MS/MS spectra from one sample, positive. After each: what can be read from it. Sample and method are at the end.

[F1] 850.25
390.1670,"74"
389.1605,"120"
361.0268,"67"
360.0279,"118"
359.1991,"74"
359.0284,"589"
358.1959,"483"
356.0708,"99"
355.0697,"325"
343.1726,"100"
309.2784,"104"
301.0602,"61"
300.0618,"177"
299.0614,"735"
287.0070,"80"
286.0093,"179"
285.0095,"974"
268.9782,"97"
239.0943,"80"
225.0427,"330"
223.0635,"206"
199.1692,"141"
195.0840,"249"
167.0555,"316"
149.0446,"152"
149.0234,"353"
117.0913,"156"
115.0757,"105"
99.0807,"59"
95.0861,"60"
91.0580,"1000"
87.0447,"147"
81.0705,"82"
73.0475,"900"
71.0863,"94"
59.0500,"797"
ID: Reads as siloxane background ion. Estimated probability 0.95. Retention 49.3 min.

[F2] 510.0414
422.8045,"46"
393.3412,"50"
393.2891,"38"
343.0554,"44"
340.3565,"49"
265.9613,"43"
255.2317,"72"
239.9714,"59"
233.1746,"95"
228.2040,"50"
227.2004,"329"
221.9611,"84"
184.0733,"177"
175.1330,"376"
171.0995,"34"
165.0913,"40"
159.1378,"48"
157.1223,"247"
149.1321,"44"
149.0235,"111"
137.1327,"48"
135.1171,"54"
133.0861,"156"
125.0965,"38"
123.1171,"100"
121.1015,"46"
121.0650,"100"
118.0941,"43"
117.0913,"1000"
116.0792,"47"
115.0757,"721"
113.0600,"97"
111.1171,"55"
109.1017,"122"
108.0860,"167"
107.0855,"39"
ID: Small ions: 135.1171 C10H15+, 123.1171 C9H15+, 121.0650 C8H9O+, 117.0913 C6H13O2+, 115.0757 C6H11O2+, 113.0600 C6H9O2+, 111.1171 C8H15+, 109.1017 C8H13+. Formula: undetermined. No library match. Retention 49.3 min.

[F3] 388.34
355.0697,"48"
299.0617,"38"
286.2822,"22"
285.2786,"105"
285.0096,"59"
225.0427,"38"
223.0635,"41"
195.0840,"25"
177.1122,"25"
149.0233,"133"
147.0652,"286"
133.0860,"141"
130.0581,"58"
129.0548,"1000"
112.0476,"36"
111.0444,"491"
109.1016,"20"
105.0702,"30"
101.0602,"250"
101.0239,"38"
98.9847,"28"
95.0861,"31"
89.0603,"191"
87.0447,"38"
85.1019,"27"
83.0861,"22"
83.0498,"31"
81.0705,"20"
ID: Small ions: 129.0548 C6H9O3+, 111.0444 C6H7O2+, 101.0602 C5H9O2+, 89.0603 C4H9O2+. Often a marker: 89.0603 (polyethylene glycol unit); isomers are possible. Formula: undetermined. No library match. Retention 49.3 min.

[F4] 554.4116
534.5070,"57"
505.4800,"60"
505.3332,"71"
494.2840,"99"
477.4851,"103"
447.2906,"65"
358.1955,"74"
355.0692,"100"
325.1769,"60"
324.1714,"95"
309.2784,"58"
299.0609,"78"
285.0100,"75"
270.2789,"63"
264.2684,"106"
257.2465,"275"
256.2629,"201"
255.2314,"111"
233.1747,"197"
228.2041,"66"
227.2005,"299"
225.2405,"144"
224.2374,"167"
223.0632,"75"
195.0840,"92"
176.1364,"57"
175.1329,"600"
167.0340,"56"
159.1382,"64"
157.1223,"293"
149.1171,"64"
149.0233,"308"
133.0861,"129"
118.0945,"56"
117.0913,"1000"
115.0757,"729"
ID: Small ions: 117.0913 C6H13O2+, 115.0757 C6H11O2+. Formula: undetermined. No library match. Retention 49.4 min.

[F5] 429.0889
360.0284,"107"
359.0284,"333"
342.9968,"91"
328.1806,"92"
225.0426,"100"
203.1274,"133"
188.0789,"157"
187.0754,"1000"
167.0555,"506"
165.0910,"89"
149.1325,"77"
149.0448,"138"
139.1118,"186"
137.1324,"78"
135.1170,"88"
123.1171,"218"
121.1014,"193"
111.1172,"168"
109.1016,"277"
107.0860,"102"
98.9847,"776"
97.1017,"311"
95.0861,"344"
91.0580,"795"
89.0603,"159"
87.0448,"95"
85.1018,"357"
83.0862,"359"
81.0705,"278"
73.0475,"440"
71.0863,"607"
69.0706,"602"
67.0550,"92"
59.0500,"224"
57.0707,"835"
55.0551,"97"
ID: Reads as metal adduct ion. Estimated probability 0.97. Retention 49.4 min.

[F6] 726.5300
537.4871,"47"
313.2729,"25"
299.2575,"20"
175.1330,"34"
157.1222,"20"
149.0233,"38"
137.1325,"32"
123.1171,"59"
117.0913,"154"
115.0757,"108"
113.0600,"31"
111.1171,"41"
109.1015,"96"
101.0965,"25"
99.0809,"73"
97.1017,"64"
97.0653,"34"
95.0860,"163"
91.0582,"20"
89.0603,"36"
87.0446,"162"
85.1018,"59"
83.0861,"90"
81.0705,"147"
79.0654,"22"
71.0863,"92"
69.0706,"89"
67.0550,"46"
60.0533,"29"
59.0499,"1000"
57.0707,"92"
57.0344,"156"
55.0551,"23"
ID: Small ions: 123.1171 C9H15+, 117.0913 C6H13O2+, 115.0757 C6H11O2+, 109.1015 C8H13+, 99.0809 C6H11O+, 97.1017 C7H13+, 95.0860 C7H11+, 87.0446 C4H7O2+, 85.1018 C6H13+, 83.0861 C6H11+, 81.0705 C6H9+, 71.0863 C5H11+, 69.0706 C5H9+, 59.0499 C3H7O+, 57.0707 C4H9+. Formula: undetermined. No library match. Retention 49.4 min.

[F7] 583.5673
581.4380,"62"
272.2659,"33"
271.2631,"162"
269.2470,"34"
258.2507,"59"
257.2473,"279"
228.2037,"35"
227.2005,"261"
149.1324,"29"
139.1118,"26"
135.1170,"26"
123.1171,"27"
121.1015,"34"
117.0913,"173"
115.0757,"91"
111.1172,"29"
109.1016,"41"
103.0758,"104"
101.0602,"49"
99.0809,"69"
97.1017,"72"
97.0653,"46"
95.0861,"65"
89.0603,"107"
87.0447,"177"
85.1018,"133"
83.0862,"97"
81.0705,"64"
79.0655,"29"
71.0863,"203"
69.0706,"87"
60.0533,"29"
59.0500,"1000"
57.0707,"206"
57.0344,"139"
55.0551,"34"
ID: Small ions: 117.0913 C6H13O2+, 115.0757 C6H11O2+, 103.0758 C5H11O2+, 99.0809 C6H11O+, 97.1017 C7H13+, 95.0861 C7H11+, 89.0603 C4H9O2+, 87.0447 C4H7O2+, 85.1018 C6H13+, 83.0862 C6H11+, 81.0705 C6H9+, 71.0863 C5H11+, 69.0706 C5H9+, 59.0500 C3H7O+. Formula: undetermined. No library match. Retention 49.4 min.

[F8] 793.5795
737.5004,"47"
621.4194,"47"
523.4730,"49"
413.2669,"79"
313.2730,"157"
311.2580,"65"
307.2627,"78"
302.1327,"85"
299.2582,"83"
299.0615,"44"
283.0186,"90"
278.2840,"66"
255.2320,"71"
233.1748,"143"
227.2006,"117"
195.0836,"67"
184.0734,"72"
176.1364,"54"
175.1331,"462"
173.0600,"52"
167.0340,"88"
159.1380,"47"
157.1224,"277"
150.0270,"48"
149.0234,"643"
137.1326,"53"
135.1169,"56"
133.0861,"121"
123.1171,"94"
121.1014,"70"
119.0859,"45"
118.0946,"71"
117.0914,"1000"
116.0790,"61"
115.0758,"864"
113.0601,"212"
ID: Small ions: 137.1326 C10H17+, 135.1169 C10H15+, 123.1171 C9H15+, 121.1014 C9H13+, 117.0914 C6H13O2+, 115.0758 C6H11O2+, 113.0601 C6H9O2+. Formula: undetermined. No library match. Retention 49.4 min.

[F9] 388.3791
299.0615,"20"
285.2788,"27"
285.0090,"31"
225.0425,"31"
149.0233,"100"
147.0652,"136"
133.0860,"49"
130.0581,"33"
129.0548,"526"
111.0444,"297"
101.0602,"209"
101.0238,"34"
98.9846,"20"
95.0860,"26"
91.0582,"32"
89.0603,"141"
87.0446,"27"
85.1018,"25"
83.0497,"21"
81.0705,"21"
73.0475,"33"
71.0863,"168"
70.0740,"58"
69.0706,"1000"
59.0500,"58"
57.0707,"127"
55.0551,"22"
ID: Small ions: 129.0548 C6H9O3+, 111.0444 C6H7O2+, 101.0602 C5H9O2+, 89.0603 C4H9O2+, 71.0863 C5H11+, 69.0706 C5H9+, 59.0500 C3H7O+. Formula: undetermined. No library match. Retention 49.4 min.

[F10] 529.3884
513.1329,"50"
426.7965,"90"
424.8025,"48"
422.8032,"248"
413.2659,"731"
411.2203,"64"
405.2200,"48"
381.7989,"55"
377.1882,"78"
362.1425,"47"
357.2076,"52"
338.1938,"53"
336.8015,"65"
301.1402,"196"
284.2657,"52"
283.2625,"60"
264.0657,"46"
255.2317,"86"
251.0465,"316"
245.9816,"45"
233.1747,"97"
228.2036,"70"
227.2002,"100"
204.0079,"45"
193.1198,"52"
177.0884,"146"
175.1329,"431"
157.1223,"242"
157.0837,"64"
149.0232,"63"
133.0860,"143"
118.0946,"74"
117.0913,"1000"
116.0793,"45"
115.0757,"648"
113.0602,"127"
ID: Small ions: 117.0913 C6H13O2+, 115.0757 C6H11O2+, 113.0602 C6H9O2+. Formula: undetermined. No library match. Retention 49.4 min.

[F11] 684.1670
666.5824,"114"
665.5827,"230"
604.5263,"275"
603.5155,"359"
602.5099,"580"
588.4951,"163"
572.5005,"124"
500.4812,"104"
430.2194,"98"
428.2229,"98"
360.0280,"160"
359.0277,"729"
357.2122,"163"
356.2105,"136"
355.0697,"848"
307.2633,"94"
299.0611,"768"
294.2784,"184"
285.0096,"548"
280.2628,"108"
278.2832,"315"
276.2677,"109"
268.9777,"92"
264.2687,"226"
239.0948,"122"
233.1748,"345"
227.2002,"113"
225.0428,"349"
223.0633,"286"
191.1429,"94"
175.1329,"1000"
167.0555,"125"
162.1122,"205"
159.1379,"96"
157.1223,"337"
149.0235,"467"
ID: Reads as siloxane background ion. Estimated probability 0.95. Retention 49.5 min.

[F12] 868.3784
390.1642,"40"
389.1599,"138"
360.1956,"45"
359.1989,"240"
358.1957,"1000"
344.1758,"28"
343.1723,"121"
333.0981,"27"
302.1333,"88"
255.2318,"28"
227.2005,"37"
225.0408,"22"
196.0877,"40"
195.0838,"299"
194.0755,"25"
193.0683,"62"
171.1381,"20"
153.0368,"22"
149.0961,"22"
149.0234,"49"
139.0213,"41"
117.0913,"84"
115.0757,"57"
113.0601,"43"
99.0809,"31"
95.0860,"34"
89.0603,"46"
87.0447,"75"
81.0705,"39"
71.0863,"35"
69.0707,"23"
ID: Small ions: 117.0913 C6H13O2+, 115.0757 C6H11O2+, 87.0447 C4H7O2+. Formula: undetermined. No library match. Retention 49.5 min.

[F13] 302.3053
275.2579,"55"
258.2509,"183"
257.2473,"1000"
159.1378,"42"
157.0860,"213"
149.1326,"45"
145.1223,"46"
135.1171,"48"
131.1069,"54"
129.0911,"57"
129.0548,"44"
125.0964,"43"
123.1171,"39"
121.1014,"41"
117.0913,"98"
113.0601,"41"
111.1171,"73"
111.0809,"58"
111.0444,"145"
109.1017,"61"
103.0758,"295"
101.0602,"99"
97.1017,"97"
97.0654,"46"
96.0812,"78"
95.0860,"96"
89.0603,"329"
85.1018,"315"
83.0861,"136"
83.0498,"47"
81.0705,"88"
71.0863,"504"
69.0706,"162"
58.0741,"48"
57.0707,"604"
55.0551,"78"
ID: Small ions: 131.1069 C7H15O2+, 117.0913 C6H13O2+, 103.0758 C5H11O2+, 101.0602 C5H9O2+, 97.1017 C7H13+, 96.0812 C6H10N+, 95.0860 C7H11+, 89.0603 C4H9O2+, 85.1018 C6H13+, 83.0861 C6H11+, 81.0705 C6H9+, 71.0863 C5H11+, 69.0706 C5H9+. Often a marker: 89.0603 (polyethylene glycol unit); isomers are possible. Formula: undetermined. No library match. Retention 49.5 min.

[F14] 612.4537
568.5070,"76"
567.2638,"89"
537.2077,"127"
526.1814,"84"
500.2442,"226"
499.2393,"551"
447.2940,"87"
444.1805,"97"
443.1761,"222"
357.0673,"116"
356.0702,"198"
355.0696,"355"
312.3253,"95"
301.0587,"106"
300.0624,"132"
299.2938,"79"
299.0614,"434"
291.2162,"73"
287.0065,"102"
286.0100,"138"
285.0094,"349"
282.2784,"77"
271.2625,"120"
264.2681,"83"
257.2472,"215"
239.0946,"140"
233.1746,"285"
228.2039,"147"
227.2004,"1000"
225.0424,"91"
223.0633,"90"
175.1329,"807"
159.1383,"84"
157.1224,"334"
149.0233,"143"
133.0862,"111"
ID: Small ions: 159.1383 C9H19O2+. Formula: undetermined. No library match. Retention 49.5 min.

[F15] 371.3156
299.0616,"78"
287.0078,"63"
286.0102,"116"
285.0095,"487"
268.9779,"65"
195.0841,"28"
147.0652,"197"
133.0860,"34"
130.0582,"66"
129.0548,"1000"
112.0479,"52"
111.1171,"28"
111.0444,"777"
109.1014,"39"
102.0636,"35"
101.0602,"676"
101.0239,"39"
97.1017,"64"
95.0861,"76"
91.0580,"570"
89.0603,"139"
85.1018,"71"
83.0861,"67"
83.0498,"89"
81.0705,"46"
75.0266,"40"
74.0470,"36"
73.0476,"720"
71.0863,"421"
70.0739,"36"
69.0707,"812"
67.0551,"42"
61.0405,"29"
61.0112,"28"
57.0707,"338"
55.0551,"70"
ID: Small ions: 129.0548 C6H9O3+, 111.0444 C6H7O2+, 101.0602 C5H9O2+, 97.1017 C7H13+, 95.0861 C7H11+, 89.0603 C4H9O2+, 85.1018 C6H13+, 83.0861 C6H11+, 83.0498 C5H7O+, 71.0863 C5H11+, 69.0707 C5H9+. Formula: undetermined. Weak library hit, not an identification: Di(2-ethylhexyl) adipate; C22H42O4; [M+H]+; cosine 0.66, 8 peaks. Retention 49.5 min.

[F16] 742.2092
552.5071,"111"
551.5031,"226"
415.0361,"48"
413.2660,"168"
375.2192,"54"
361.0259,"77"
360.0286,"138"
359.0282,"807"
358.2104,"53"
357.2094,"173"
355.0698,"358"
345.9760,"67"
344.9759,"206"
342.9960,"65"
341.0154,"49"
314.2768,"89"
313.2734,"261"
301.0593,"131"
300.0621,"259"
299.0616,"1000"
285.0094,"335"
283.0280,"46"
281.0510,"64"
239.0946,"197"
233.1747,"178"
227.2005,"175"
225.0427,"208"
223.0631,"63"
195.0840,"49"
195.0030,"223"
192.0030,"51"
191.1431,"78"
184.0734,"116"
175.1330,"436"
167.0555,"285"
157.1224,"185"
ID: Reads as siloxane background ion. Estimated probability 0.95. Retention 49.5 min.

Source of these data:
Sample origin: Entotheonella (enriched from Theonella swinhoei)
Instrument: Q Exactive
Study design: Extracts of the marine sponge Theonella swinhoei (yellow chemotype) were compared with extracts of Entotheonella-enriched cell fractions obtained by differential centrifugation. The aim was to show which sponge natural products are associated with the Entotheonella symbiont.
Dataset: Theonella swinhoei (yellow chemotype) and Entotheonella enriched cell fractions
